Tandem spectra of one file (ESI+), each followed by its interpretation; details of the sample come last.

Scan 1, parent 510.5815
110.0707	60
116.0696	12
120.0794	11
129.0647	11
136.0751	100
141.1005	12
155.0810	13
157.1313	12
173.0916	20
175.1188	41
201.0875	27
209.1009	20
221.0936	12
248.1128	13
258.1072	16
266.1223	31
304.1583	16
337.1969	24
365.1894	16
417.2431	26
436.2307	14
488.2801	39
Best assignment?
Low-mass fragments fit 116.0696 C5H10NO2+. Formula: undetermined. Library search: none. Eluted at 3.1 min.

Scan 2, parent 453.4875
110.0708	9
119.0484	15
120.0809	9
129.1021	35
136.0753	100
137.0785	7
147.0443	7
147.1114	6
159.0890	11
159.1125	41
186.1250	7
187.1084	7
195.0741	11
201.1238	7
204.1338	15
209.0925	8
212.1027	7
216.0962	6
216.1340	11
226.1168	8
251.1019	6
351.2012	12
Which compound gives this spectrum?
Low-mass fragments fit 147.1114 C6H15N2O2+. Formula: undetermined. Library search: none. Eluted at 3.6 min.

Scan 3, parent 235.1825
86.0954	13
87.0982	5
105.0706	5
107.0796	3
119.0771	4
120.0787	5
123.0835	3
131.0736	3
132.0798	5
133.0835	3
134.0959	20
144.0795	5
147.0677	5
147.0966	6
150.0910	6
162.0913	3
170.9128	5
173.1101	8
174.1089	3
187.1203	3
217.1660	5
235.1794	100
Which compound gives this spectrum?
Low-mass fragments fit 105.0706 C8H9+, 86.0954 C5H12N+. Formula: undetermined. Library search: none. Eluted at 2.3 min.

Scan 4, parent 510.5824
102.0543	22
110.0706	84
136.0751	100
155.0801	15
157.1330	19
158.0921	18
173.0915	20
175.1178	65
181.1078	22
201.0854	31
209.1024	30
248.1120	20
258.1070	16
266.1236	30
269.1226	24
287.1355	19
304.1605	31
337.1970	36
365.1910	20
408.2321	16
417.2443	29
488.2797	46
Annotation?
Low-mass fragments fit 102.0543 C4H8NO2+. Formula: undetermined. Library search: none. Eluted at 3.2 min.

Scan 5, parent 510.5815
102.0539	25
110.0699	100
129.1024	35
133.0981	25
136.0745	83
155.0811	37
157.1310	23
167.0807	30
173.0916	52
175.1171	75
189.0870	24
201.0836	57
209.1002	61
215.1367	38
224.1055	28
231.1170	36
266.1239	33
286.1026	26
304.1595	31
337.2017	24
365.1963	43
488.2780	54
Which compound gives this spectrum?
Low-mass fragments fit 102.0539 C4H8NO2+. Formula: undetermined. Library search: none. Eluted at 2.9 min.

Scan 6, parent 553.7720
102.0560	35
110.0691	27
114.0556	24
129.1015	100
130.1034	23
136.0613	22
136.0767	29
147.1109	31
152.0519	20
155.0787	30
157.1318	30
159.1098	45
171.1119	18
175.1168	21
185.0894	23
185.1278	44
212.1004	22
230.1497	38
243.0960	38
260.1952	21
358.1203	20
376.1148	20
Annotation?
Low-mass fragments fit 114.0556 C5H8NO2+. Formula: undetermined. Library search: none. Eluted at 3.2 min.

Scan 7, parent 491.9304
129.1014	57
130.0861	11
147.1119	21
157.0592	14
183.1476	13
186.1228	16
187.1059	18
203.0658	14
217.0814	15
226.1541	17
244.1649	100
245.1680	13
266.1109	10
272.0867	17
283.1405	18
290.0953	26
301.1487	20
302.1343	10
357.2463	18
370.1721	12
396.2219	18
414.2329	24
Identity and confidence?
Low-mass fragments fit 147.1119 C6H15N2O2+. Formula: undetermined. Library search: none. Eluted at 3.5 min.

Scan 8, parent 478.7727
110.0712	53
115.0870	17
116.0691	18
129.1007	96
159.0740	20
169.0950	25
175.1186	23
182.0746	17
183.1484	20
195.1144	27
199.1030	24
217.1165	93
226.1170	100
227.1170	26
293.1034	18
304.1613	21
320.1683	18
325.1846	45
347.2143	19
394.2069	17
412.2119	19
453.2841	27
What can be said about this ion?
Low-mass fragments fit 116.0691 C5H10NO2+, 115.0870 C5H11N2O+. Formula: undetermined. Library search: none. Eluted at 2.8 min.

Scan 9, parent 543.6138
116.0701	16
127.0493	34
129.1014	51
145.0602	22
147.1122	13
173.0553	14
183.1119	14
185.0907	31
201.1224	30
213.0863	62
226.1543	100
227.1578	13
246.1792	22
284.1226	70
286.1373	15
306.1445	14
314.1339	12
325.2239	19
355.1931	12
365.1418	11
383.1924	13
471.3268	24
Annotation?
Low-mass fragments fit 127.0493 C5H7N2O2+, 116.0701 C5H10NO2+. Formula: undetermined. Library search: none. Eluted at 3.5 min.

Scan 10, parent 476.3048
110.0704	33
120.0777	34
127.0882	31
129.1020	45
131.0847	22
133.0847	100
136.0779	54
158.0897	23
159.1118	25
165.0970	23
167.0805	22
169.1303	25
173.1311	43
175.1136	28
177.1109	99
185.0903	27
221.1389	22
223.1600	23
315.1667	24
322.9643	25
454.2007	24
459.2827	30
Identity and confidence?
Tentative composition C20H46NO11+. A better scan would help confirm this. Much of the strong signal is not assigned to this ion. Eluted at 3.5 min.

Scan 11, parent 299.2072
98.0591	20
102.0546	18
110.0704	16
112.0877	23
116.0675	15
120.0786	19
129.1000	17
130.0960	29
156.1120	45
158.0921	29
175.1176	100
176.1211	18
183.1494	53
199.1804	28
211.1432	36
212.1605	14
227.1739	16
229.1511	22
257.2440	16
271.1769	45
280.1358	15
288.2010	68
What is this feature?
Mass differences fit C2H4 to 271.1769. Low-mass fragments fit 130.0960 C5H12N3O+, 102.0546 C4H8NO2+. Formula: undetermined. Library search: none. Eluted at 3.1 min.

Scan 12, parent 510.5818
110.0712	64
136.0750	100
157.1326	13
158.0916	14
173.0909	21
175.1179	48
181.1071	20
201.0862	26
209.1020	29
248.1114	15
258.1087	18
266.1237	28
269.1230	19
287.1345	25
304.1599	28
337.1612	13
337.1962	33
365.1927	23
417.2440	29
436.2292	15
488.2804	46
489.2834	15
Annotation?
Formula: undetermined. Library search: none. Eluted at 3.2 min.

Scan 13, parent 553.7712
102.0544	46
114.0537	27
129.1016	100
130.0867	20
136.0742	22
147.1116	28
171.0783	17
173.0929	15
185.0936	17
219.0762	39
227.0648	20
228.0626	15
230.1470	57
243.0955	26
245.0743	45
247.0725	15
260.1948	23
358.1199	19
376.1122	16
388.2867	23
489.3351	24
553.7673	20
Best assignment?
Low-mass fragments fit 147.1116 C6H15N2O2+, 130.0867 C6H12NO2+, 102.0544 C4H8NO2+. Formula: undetermined. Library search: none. Eluted at 3.3 min.

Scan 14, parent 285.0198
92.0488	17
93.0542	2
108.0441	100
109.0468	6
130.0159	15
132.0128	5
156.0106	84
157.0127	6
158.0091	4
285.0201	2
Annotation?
Likely Sulfachloropyridazine, Nc1ccc(S(=O)(=O)Nc2ccc(Cl)nn2)cc1 (C10H9ClN4O2S, [M+H]+). Class: Benzene and substituted derivatives. Estimated probability 0.78. Eluted at 3.4 min.
Candidates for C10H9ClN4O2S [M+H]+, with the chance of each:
Sulfachloropyridazine, Nc1ccc(S(=O)(=O)Nc2ccc(Cl)nn2)cc1, p=78%
Sulfaclozine, Nc1ccc(S(=O)(=O)Nc2cncc(Cl)n2)cc1, p=4%
not listed, p=18%
Peak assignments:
285.0201 C10H10ClN4O2S+ (precursor)
156.0106 C6H6NO2S+ (piece *S(=O)(=O)c1ccc(N)cc1)
130.0159 C4H5ClN3+ (piece *Nc1ccc(Cl)nn1)
108.0441 C6H6NO+
92.0488 C6H6N+ (piece *c1ccc(N)cc1)

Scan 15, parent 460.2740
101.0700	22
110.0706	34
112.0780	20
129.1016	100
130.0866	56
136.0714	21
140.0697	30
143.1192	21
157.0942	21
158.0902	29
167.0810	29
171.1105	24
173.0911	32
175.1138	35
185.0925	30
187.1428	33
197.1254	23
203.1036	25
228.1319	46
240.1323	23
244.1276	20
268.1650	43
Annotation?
Low-mass fragments fit 130.0866 C6H12NO2+, 101.0700 C4H9N2O+. Formula: undetermined. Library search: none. Eluted at 3.4 min.

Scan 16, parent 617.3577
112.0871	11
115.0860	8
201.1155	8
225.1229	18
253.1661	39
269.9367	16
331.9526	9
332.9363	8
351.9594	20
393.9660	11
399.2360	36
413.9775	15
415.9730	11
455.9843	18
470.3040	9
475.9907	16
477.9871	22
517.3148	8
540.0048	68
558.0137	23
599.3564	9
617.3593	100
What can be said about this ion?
Likely formula C26H48N8O9 ([M+H]+, ion C26H49N8O9+). Much of the strong signal is not assigned to this ion. Eluted at 3.1 min.

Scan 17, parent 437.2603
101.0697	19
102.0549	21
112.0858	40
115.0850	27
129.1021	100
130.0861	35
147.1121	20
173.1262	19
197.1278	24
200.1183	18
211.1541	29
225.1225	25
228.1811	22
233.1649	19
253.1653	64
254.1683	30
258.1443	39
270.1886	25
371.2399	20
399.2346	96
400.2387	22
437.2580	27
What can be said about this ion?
Low-mass fragments fit 115.0850 C5H11N2O+, 102.0549 C4H8NO2+, 101.0697 C4H9N2O+. Formula: undetermined. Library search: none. Eluted at 2.4 min.

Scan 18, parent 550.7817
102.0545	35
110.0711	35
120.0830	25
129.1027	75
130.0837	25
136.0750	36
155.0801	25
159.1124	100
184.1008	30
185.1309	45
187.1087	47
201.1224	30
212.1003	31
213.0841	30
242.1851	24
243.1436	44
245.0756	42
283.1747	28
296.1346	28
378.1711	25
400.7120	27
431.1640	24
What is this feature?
Low-mass fragments fit 102.0545 C4H8NO2+. Formula: undetermined. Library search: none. Eluted at 3.3 min.

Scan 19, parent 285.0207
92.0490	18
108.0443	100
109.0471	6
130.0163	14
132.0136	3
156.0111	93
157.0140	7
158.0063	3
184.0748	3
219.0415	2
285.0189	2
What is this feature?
Likely Sulfachloropyridazine, Nc1ccc(S(=O)(=O)Nc2ccc(Cl)nn2)cc1 (C10H9ClN4O2S, [M+H]+). Class: Benzene and substituted derivatives. Estimated probability 0.78. Eluted at 3.6 min.
Candidates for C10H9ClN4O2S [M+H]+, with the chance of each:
Sulfachloropyridazine, Nc1ccc(S(=O)(=O)Nc2ccc(Cl)nn2)cc1, p=78%
Sulfaclozine, Nc1ccc(S(=O)(=O)Nc2cncc(Cl)n2)cc1, p=4%
not listed, p=18%
Peak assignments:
285.0189 C10H10ClN4O2S+ (precursor)
156.0111 C6H6NO2S+ (piece *S(=O)(=O)c1ccc(N)cc1)
130.0163 C4H5ClN3+ (piece *Nc1ccc(Cl)nn1)
108.0443 C6H6NO+
92.0490 C6H6N+ (piece *c1ccc(N)cc1)

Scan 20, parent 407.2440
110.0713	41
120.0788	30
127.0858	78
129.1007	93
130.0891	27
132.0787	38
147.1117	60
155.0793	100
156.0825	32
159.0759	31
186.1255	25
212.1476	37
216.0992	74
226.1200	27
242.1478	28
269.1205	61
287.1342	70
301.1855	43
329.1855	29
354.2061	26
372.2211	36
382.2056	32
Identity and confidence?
Low-mass fragments fit 147.1117 C6H15N2O2+. Formula: undetermined. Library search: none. Eluted at 2.9 min.

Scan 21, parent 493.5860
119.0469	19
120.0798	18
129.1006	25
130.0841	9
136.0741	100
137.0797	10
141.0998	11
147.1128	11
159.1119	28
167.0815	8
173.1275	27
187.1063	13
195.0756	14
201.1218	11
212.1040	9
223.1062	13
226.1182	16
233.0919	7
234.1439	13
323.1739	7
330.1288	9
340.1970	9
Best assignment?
Formula: undetermined. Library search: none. Eluted at 3.2 min.

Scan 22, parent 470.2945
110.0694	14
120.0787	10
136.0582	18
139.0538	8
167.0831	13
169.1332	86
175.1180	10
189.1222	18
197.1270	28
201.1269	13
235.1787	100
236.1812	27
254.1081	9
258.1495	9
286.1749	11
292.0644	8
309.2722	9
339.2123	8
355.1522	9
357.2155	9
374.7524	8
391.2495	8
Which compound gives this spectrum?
Likely formula C22H39N5O6 ([M+H]+, ion C22H40N5O6+). Class: Polypeptides. A better scan would help confirm this. Estimated probability 0.72. Eluted at 2.7 min.
Candidates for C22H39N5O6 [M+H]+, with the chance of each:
CC(C)CC(N)C(=O)NC(C)C(=O)N1CCCC1C(=O)NC(C(=O)NC(C)C(=O)O)C(C)C (in silico), p=5%
CCC(C)C(N)C(=O)NC(C)C(=O)N1CCCC1C(=O)NC(C(=O)NC(C)C(=O)O)C(C)C (in silico), p=5%
not listed, p=90%
Peak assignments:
357.2155 C21H29N2O3+
286.1749 C13H24N3O4+
258.1495 C16H20NO2+
254.1081 C6H16N5O6+
235.1787 C14H23N2O+
201.1269 C14H17O+
197.1270 C10H17N2O2+
189.1222 C8H17N2O3+
175.1180 C6H15N4O2+
169.1332 C9H17N2O+
139.0538 C11H7+

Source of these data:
Source: Homo sapiens
Instrument: maXis
Study design: Human gastrointestinal mucosal biopsies and stool were profiled by untargeted LC-MS metabolomics. Aqueous and organic extraction fractions were measured separately.
Method: aqueous extract, maXis
Material: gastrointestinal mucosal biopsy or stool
Title: Human dataset
